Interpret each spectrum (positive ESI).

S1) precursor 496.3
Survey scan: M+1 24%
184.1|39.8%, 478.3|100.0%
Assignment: Ion formula probably C24H51NO7P+. A better scan would help confirm this. Retention time: 41.9 min. CE 35.

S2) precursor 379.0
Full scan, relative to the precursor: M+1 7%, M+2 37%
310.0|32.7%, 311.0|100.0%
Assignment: Reads as inorganic or metal-containing ion. A better scan would help confirm this. Retention time: 41.9 min. CE 35.

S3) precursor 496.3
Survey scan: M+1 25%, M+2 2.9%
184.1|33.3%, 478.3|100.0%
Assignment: Ion formula probably C24H51NO7P+. A better scan would help confirm this. Retention time: 41.9 min. CE 35.

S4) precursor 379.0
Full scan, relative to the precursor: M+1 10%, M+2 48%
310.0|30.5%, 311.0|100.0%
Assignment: Reads as inorganic or metal-containing ion. A better scan would help confirm this. Retention time: 41.9 min. CE 35.

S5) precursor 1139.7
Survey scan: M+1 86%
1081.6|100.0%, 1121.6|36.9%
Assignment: [M+K]+ of C60H92N8O11; a weak lead is Aureobasidin A, CCC(C)C1NC(=O)C2CCCN2C(=O)C(Cc2ccccc2)N(C)C(=O)C(Cc2ccccc2)NC(=O)C(C(C)C)N(C)C(=O)C(C(C)CC)OC(=O)C(C(C)(C)O)N(C)C(=O)C(CC(C)C)NC(=O)C(C(C)C)N(C)C1=O or something close to it. Another ion of the same compound would help confirm this. Retention time: 46.2 min. CE 35.

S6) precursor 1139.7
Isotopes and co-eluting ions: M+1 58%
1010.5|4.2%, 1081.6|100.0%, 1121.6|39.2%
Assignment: Composition C60H92KN8O11+; not identified further. Another ion of the same compound would help confirm this. Retention time: 47.6 min. CE 35.

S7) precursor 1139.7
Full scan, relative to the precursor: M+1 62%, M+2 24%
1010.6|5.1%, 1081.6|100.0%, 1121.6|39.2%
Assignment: [M+K]+ of C60H92N8O11; probably Aureobasidin A, CCC(C)C1NC(=O)C2CCCN2C(=O)C(Cc2ccccc2)N(C)C(=O)C(Cc2ccccc2)NC(=O)C(C(C)C)N(C)C(=O)C(C(C)CC)OC(=O)C(C(C)(C)O)N(C)C(=O)C(CC(C)C)NC(=O)C(C(C)C)N(C)C1=O or a near isomer. Another ion of the same compound would help confirm this. Retention time: 48.2 min. CE 35.

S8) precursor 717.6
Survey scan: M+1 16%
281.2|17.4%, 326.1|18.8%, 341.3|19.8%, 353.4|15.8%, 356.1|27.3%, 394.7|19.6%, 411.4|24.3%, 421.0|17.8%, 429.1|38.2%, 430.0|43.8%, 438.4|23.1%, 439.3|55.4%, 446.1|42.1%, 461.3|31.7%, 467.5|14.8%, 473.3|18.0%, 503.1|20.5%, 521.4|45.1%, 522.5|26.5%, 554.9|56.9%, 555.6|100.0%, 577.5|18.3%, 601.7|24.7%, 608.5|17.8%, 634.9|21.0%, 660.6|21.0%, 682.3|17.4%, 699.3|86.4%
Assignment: Ion formula probably C40H78NO9+. The selected precursor is its M+1 isotope peak. Retention time: 48.6 min. CE 35.

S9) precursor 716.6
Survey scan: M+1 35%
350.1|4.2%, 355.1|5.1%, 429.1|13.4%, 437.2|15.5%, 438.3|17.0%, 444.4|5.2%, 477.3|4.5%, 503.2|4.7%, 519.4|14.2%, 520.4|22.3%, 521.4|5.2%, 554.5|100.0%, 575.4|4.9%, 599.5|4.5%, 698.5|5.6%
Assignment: Ion formula probably C40H78NO9+. A better scan would help confirm this. Retention time: 49.0 min. CE 35.

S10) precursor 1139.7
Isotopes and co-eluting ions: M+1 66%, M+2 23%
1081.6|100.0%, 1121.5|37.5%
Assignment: [M+K]+ of C60H92N8O11; probably Aureobasidin A, CCC(C)C1NC(=O)C2CCCN2C(=O)C(Cc2ccccc2)N(C)C(=O)C(Cc2ccccc2)NC(=O)C(C(C)C)N(C)C(=O)C(C(C)CC)OC(=O)C(C(C)(C)O)N(C)C(=O)C(CC(C)C)NC(=O)C(C(C)C)N(C)C1=O or a near isomer. Another ion of the same compound would help confirm this. Retention time: 49.1 min. CE 35.

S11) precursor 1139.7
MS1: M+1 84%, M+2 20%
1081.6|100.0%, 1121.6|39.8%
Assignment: [M+K]+ of C60H92N8O11; a weak lead is Aureobasidin A, CCC(C)C1NC(=O)C2CCCN2C(=O)C(Cc2ccccc2)N(C)C(=O)C(Cc2ccccc2)NC(=O)C(C(C)C)N(C)C(=O)C(C(C)CC)OC(=O)C(C(C)(C)O)N(C)C(=O)C(CC(C)C)NC(=O)C(C(C)C)N(C)C1=O or something close to it. Another ion of the same compound would help confirm this. Retention time: 49.7 min. CE 35.

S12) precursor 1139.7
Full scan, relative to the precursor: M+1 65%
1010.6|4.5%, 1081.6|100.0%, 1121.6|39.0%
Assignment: [M+K]+ of C60H92N8O11; probably Aureobasidin A, CCC(C)C1NC(=O)C2CCCN2C(=O)C(Cc2ccccc2)N(C)C(=O)C(Cc2ccccc2)NC(=O)C(C(C)C)N(C)C(=O)C(C(C)CC)OC(=O)C(C(C)(C)O)N(C)C(=O)C(CC(C)C)NC(=O)C(C(C)C)N(C)C1=O or a near isomer. Another ion of the same compound would help confirm this. Retention time: 51.2 min. CE 35.

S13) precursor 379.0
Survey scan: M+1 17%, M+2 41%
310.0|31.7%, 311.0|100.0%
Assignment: Reads as inorganic or metal-containing ion. A better scan would help confirm this. Retention time: 52.0 min. CE 35.

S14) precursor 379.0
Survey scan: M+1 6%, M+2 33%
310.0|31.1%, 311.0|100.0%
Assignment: Reads as inorganic or metal-containing ion. A better scan would help confirm this. Retention time: 52.0 min. CE 35.

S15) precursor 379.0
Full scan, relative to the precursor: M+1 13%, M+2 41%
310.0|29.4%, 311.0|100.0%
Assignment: Reads as inorganic or metal-containing ion. A better scan would help confirm this. Retention time: 52.0 min. CE 35.

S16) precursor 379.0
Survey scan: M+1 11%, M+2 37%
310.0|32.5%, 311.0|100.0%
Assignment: Reads as inorganic or metal-containing ion. A better scan would help confirm this. Retention time: 52.1 min. CE 35.

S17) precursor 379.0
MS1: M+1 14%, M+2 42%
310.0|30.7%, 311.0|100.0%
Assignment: Reads as inorganic or metal-containing ion. A better scan would help confirm this. Retention time: 52.1 min. CE 35.

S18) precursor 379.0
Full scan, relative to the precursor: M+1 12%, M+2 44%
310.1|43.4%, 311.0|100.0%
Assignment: Reads as inorganic or metal-containing ion. A better scan would help confirm this. Retention time: 52.1 min. CE 35.

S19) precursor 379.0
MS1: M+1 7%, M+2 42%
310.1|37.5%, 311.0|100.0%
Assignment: Reads as inorganic or metal-containing ion. A better scan would help confirm this. Retention time: 52.2 min. CE 35.

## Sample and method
Study organism: Brassica oleracea var. capitata
Acquired on: LTQ-FT (Thermo Fisher Scientific)
Sample metadata: tissue: leaf; organism: Brassica oleracea var. capitata; cultivar: T-767
Data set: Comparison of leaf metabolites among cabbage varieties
